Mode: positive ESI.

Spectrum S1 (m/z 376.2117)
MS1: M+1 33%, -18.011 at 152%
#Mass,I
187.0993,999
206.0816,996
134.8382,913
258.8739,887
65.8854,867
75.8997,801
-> Ion formula probably C21H30NO5+. This ion alone may not settle the call. Some main peaks are unassigned, so the spectrum may be mixed. RT = 3.6 min Energy setting: 23.

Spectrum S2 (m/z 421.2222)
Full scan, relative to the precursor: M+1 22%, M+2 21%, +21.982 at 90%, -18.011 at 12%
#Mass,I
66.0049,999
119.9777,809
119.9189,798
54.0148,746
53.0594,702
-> Ion formula probably C23H33O7+. This ion alone may not settle the call. Some main peaks are unassigned, so the spectrum may be mixed. RT = 3.6 min Energy setting: 23.

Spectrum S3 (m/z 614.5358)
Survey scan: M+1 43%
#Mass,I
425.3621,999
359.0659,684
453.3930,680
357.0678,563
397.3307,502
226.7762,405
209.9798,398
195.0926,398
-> Ion formula probably C36H72NO6+. A better scan would help confirm this. Some main peaks are unassigned, so the spectrum may be mixed. RT = 3.5 min Energy setting: 23.

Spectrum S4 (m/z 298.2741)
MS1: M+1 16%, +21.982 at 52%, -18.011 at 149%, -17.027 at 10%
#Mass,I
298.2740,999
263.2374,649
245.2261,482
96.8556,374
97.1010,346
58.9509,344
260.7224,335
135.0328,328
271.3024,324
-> Ion formula C18H36NO2+; adduct and structure open. RT = 3.7 min Energy setting: 23.

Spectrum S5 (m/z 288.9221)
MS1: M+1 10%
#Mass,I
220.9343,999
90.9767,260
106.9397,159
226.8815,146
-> Likely inorganic or metal-containing ion. RT = 3.6 min Energy setting: 23.

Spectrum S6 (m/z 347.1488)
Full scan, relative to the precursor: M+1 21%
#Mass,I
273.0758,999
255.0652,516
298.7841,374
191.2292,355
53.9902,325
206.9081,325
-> Ion formula probably C19H23O6+. Some main peaks are unassigned, so the spectrum may be mixed. RT = 3.5 min Energy setting: 23.

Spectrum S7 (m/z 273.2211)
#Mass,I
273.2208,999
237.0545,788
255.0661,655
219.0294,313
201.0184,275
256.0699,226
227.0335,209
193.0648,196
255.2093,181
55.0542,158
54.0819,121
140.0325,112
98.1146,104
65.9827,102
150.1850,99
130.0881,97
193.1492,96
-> Ion formula C19H29O+; adduct and structure open. A better scan would help confirm this. The spectrum may be mixed. RT = 3.7 min Energy setting: 23.

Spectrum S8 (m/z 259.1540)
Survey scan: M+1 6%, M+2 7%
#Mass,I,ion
129.0181,999,C5H5O4+
185.0807,426,C9H13O4+ (loss of C4H10O)
174.2140,56,
50.0606,51,
51.0250,46,
79.9294,46,
-> Ion C13H23O5+, likely [M+H]+ of C13H22O5; structure open. A better scan would help confirm this. RT = 3.6 min Energy setting: 23.
Chance of each structure for C13H22O5 [M+H]+: dibutyl 3-oxopentanedioate, CCCCOC(=O)CC(=O)CC(=O)OCCCC: 7%; dibutyl 2-acetylpropanedioate, CCCCOC(=O)C(C(C)=O)C(=O)OCCCC: 4%; something else: 89%

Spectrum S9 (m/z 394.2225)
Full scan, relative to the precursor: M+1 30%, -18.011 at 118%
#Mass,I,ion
209.1172,999,C12H17O3+
58.0638,775,
-> Ion formula probably C21H32NO6+. This ion alone may not settle the call. RT = 3.6 min Energy setting: 23.

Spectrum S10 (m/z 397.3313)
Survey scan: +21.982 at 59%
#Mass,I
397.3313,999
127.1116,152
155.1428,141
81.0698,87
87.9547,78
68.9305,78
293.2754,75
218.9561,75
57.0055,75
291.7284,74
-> Ion formula probably C24H45O4+. Possibly formed in the source. RT = 3.6 min Energy setting: 23.

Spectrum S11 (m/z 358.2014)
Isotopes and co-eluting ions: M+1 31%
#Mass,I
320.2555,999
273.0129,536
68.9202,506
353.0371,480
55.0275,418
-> Ion formula probably C21H28NO4+. RT = 3.6 min Energy setting: 23.

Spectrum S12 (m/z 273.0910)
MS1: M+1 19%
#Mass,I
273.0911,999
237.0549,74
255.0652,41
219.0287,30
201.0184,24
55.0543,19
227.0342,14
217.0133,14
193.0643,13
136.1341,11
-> Ion formula probably C19H13O2+. A better scan would help confirm this. RT = 3.7 min Energy setting: 23.

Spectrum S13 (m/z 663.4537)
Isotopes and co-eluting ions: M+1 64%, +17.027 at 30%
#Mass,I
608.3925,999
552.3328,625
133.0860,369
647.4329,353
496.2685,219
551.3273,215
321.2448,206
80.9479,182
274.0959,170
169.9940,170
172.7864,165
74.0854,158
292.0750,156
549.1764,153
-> Ion formula C42H64O4P+; adduct and structure open. A better scan would help confirm this. Some main peaks are unassigned, so the spectrum may be mixed. RT = 3.6 min Energy setting: 23.

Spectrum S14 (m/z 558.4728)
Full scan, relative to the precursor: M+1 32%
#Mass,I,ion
397.3318,999,C24H45O4+
369.2996,633,C22H41O4+
76.0885,340,
80.0573,339,
289.9844,315,
274.8543,311,
303.8109,281,
-> Ion formula probably C32H64NO6+. RT = 3.6 min Energy setting: 23.

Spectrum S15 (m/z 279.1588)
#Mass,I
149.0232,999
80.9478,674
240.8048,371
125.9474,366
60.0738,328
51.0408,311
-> Ion formula probably C16H23O4+. The spectrum may be mixed. RT = 3.6 min Energy setting: 23.

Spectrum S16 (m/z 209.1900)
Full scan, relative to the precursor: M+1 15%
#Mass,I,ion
209.1900,999,precursor
135.0805,82,
153.1273,26,C10H17O+ (loss of C4H8)
125.0963,17,C8H13O+ (loss of C6H12)
135.1168,15,C10H15+ (loss of C4H10O)
191.1796,14,C14H23+ (loss of H2O)
149.0233,13,
109.1013,11,C8H13+
202.0656,11,
95.0853,10,C7H11+
121.1011,9,C9H13+ (loss of C5H12O)
149.8747,8,
83.0858,8,C6H11+
107.0857,8,C8H11+
183.1122,7,
138.0082,7,
-> Ion formula C14H25O+; adduct and structure open. RT = 3.6 min Energy setting: 23.
Chance of each structure: 2,4,7,9-Tetramethyl-5-decyne-4,7-diol, CC(C)CC(C)(O)C#CC(C)(O)CC(C)C as [M+H-H2O]+: 30%; 1,3a,7,7,7a-pentamethyl-3,4,5,6-tetrahydro-1H-inden-2-one, CC1C(=O)CC2(C)CCCC(C)(C)C12C as [M+H]+: 6%; 2-hexyl-4,4-dimethylcyclohex-2-en-1-one, CCCCCCC1=CC(C)(C)CCC1=O as [M+H]+: 3%; 3-hexyl-5,5-dimethylcyclohex-2-en-1-one, CCCCCCC1=CC(=O)CC(C)(C)C1 as [M+H]+: 3%; something else: 58%

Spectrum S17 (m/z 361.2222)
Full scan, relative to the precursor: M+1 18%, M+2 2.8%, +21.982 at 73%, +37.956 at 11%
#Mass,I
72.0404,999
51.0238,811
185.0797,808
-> Ion formula probably C18H33O7+. This ion alone may not settle the call. RT = 3.6 min Energy setting: 23.

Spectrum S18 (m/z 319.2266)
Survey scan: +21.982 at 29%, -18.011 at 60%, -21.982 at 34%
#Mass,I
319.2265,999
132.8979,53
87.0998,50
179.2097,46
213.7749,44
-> Ion formula probably C20H31O3+. RT = 3.6 min Energy setting: 23.

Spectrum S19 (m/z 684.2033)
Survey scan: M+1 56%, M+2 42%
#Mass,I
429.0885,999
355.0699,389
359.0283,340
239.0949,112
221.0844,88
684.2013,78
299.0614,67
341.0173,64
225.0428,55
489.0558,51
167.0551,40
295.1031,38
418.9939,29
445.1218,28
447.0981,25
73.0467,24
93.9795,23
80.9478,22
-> Likely siloxane background ion. RT = 3.6 min Energy setting: 23.

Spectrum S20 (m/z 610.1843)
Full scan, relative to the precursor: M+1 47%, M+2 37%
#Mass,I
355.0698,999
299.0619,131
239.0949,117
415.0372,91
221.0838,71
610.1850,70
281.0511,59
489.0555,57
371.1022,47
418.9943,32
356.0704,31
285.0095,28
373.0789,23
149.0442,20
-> Likely siloxane background ion. RT = 3.5 min Energy setting: 23.

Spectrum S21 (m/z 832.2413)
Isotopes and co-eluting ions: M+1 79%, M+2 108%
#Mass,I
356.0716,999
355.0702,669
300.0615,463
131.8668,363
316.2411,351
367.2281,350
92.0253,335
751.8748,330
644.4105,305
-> Likely siloxane background ion. A better scan would help confirm this. RT = 3.6 min Energy setting: 23.

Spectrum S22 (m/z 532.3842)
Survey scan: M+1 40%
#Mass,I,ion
515.3573,999,C28H51O8+ (loss of NH3)
403.2336,933,C20H35O8+
319.2856,421,
368.3428,374,C27H44+•
495.9508,353,
321.6723,337,
360.7963,320,
279.3276,320,
-> Tentatively CC(C)(C)CC(C)(C)c1ccc(OCCOCCOCCOCCOCCOCCOCCO)cc1 (C28H50O8, [M+NH4]+). Likely class: Benzene and substituted derivatives. A better scan would help confirm this. RT = 3.6 min Energy setting: 23.
Chance of each structure for C28H50O8 [M+NH4]+: CC(C)(C)CC(C)(C)c1ccc(OCCOCCOCCOCCOCCOCCOCCO)cc1: 68%; CCCCCC(C)(C)c1ccc(OCCOCCOCCOCCOCCOCCOCCO)cc1: 3%; something else: 29%

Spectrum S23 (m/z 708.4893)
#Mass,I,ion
708.4885,999,precursor
80.9479,537,
89.0599,470,C4H9O2+
133.0860,394,C6H13O3+
177.1111,350,C8H17O4+
637.4005,340,
79.9621,308,
-> Ion C36H70NO12+, likely [M+NH4]+ of C36H66O12; structure open. A better scan would help confirm this. RT = 3.6 min Energy setting: 23.
Chance of each structure for C36H66O12 [M+NH4]+: Octoxynol-11, CC(C)(C)CC(C)(C)c1ccc(OCCOCCOCCOCCOCCOCCOCCOCCOCCOCCOCCO)cc1: 46%; CCCCCCCCc1ccc(OCCOCCOCCOCCOCCOCCOCCOCCOCCOCCOCCO)cc1: 10%; something else: 44%

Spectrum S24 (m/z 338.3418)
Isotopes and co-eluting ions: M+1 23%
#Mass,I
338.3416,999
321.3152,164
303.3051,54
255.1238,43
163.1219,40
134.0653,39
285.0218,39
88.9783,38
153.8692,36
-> Ion formula C22H44NO+; adduct and structure open. RT = 3.6 min Energy setting: 23.

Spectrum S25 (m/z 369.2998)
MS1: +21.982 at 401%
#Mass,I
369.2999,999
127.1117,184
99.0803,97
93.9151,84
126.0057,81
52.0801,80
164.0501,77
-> Ion formula probably C22H41O4+. Possibly formed in the source. RT = 3.6 min Energy setting: 23.

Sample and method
Species: Homo sapiens
MS platform: Thermo Orbitrap Exploris 240
Preparation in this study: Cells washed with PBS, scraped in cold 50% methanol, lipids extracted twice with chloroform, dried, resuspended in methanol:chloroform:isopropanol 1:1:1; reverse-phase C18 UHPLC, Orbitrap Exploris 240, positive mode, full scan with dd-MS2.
Strain: HFF-hTERT fibroblasts
Time: 72 hours post infection
Treatment: HCMV infection (TB40/E-GFP)
Material: cultured fibroblast cells
Sample: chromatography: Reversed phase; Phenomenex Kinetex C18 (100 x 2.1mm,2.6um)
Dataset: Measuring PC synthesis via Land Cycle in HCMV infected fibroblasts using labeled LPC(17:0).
